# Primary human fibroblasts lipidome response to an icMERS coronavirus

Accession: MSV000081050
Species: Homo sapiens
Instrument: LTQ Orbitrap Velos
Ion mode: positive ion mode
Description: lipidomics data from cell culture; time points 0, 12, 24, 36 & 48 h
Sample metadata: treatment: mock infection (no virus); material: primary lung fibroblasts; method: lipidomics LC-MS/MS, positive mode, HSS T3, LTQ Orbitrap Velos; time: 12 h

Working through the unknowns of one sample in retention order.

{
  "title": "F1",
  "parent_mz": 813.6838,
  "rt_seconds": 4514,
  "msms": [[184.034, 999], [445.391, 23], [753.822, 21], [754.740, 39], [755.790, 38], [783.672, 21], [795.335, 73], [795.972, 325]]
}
Best ion formula, uncertain: C47H94N2O6P+. This scan alone may not settle the call. Much of the strong signal is not assigned to this ion.

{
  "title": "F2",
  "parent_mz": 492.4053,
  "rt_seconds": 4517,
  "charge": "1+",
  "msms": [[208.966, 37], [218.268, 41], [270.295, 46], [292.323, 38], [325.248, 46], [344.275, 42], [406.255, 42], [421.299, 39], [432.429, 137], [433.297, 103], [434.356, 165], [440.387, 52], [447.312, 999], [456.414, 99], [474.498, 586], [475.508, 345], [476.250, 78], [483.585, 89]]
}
Best ion formula, uncertain: C30H54NO4+. This scan alone may not settle the call. Much of the strong signal is not assigned to this ion.

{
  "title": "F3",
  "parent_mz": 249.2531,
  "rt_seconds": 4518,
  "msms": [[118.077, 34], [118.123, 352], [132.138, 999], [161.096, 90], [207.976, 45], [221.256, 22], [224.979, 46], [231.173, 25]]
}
Low-mass fragments fit 132.138 C7H18NO+, 118.123 C6H16NO+.

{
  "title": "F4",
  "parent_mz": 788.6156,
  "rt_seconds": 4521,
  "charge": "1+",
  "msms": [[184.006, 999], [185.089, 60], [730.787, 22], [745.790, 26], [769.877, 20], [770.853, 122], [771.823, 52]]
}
Best ion formula, uncertain: C44H87NO8P+.

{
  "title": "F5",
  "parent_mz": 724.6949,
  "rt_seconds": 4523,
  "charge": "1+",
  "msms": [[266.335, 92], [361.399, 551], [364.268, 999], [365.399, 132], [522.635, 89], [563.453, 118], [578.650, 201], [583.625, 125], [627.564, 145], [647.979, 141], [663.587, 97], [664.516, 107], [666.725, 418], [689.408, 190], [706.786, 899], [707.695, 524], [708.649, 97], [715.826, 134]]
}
Best ion formula, uncertain: C49H90NO2+. This scan alone may not settle the call. Much of the strong signal is not assigned to this ion.

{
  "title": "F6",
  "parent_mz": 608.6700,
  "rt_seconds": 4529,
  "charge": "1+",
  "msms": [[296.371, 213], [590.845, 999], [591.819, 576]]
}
Likely inorganic or metal-containing ion. This scan alone may not settle the call. (p = 0.78)

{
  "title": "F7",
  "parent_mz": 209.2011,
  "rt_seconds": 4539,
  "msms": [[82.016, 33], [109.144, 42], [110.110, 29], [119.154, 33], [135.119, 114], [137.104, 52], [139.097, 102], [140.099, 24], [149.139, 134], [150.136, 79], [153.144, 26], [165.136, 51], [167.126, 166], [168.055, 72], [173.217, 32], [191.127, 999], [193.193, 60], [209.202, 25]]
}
Composition C13H25N2+; not identified further. This scan alone may not settle the call. Much of the strong signal is not assigned to this ion.

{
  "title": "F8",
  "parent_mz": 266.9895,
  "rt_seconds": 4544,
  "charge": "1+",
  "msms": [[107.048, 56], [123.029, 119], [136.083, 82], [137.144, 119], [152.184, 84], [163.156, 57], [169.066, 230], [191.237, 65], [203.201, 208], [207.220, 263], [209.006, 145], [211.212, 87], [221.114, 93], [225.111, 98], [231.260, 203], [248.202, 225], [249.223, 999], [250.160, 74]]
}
Likely inorganic or metal-containing ion. This scan alone may not settle the call. (p = 0.78)

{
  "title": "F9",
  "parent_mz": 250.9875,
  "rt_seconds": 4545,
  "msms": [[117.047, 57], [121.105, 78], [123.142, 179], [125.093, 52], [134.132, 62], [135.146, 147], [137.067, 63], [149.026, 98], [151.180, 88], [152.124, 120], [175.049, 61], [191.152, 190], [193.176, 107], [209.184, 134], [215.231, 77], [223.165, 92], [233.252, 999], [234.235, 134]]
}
Likely inorganic or metal-containing ion. This scan alone may not settle the call. (p = 0.78)

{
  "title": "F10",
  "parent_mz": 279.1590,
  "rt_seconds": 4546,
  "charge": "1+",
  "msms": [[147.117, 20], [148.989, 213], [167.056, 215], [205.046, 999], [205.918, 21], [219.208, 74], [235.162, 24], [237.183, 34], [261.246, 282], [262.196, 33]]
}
Composition C16H23O4+; not identified further. This scan alone may not settle the call. Much of the strong signal is not assigned to this ion.

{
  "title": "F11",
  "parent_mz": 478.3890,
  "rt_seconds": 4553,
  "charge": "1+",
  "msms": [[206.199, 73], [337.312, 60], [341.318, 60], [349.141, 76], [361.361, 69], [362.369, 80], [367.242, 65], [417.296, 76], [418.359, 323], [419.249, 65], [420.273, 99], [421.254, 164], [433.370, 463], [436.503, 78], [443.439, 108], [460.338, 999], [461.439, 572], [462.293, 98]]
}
Best ion formula, uncertain: C29H52NO4+. This scan alone may not settle the call. Much of the strong signal is not assigned to this ion.

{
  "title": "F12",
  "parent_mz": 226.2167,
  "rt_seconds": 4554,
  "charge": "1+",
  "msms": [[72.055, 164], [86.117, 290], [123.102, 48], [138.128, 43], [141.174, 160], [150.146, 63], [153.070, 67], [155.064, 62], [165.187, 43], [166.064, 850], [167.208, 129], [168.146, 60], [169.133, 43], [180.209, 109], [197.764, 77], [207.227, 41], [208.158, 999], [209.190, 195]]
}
Best ion formula, uncertain: C14H28NO+. Much of the strong signal is not assigned to this ion.

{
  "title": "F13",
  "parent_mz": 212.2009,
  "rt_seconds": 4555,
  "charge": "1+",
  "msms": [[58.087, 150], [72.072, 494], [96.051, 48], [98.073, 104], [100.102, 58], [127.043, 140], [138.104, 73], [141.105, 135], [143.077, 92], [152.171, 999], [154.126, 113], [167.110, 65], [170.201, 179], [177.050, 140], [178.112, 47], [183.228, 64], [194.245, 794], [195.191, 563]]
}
Best ion formula, uncertain: C13H26NO+. Much of the strong signal is not assigned to this ion.

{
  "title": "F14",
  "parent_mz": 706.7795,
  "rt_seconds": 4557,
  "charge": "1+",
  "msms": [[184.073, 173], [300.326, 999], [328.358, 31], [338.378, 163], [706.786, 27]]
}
Ranked ion formulas (unconfirmed): C48H100NO+, score 0.80. Assuming C48H100NO+: fragment formulas: 338.378 C23H48N+, 300.326 C19H42NO+.

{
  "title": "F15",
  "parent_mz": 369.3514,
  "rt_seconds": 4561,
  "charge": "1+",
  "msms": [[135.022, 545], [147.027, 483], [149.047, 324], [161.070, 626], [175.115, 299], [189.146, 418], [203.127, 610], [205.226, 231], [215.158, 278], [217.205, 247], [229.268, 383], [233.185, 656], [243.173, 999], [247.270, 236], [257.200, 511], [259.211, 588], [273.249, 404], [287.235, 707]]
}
Composition C27H45+; not identified further. This scan alone may not settle the call. Much of the strong signal is not assigned to this ion.

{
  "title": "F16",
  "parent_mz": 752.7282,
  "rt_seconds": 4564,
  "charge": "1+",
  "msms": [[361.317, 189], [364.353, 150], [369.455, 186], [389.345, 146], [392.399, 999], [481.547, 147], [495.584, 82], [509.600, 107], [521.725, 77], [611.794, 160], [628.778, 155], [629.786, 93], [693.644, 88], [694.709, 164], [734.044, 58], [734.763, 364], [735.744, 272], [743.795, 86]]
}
A weak lead: CE 24:1, C51H90O2, [M+NH4]+. Much of the strong signal is not assigned to this ion.

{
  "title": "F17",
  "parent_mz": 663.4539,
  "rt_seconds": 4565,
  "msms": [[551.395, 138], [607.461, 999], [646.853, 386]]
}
Likely Tris(2,4-di-tert-butylphenyl)phosphate, CC(C)(C)c1ccc(OP(=O)(Oc2ccc(C(C)(C)C)cc2C(C)(C)C)Oc2ccc(C(C)(C)C)cc2C(C)(C)C)c(C(C)(C)C)c1 (C42H63O4P, [M+H]+). This scan alone may not settle the call. (p = 0.74).
Structure candidates for C42H63O4P [M+H]+, most likely first: Tris(2,4-di-tert-butylphenyl)phosphate, CC(C)(C)c1ccc(OP(=O)(Oc2ccc(C(C)(C)C)cc2C(C)(C)C)Oc2ccc(C(C)(C)C)cc2C(C)(C)C)c(C(C)(C)C)c1 74%; tris(3,5-ditert-butylphenyl) phosphate, CC(C)(C)c1cc(OP(=O)(Oc2cc(C(C)(C)C)cc(C(C)(C)C)c2)Oc2cc(C(C)(C)C)cc(C(C)(C)C)c2)cc(C(C)(C)C)c1 4%; other 22%

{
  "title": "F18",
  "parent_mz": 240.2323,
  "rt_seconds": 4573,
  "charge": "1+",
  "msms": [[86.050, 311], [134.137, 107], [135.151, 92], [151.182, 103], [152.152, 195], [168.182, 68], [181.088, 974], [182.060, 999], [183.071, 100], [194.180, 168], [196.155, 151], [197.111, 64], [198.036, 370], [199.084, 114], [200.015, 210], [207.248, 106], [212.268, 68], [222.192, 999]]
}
Best ion formula, uncertain: C15H30NO+. This scan alone may not settle the call. Much of the strong signal is not assigned to this ion.

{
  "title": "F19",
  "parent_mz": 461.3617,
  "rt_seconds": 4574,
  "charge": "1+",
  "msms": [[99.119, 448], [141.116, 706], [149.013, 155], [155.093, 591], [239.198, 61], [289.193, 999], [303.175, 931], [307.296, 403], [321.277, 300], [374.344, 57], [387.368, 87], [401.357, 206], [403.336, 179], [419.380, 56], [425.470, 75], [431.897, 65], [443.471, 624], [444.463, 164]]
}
Best ion formula, uncertain: C29H49O4+. This scan alone may not settle the call. Much of the strong signal is not assigned to this ion.

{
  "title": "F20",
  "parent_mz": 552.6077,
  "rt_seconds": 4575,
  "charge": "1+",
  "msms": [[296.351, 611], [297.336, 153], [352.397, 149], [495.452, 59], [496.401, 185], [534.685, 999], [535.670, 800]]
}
Likely inorganic or metal-containing ion. (p = 0.80)

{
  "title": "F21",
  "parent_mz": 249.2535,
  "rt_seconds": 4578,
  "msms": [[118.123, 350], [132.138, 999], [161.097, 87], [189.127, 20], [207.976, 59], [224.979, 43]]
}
Low-mass fragments fit 132.138 C7H18NO+, 118.123 C6H16NO+.

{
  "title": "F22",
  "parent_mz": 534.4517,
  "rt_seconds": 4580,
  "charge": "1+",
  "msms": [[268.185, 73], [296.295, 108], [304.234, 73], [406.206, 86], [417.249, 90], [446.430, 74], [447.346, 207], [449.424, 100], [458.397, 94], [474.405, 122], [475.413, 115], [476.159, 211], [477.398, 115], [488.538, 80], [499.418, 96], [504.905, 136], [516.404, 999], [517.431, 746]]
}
Best ion formula, uncertain: C33H60NO4+.

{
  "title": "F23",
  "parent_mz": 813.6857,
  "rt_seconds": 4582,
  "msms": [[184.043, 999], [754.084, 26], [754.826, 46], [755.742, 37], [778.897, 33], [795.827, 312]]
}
Lipid SM 42:2;O2 (C47H93N2O6P, [M+H]+); chains and positions are not fixed. This scan alone may not settle the call. (p = 0.91)

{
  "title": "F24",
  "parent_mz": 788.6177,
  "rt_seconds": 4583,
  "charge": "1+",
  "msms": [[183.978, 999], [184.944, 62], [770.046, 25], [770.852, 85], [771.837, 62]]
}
Best ion formula, uncertain: C44H87NO8P+. This scan alone may not settle the call.

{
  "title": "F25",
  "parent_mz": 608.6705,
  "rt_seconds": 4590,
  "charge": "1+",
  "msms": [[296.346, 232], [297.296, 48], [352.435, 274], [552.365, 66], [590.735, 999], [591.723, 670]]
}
Likely inorganic or metal-containing ion. (p = 0.80)
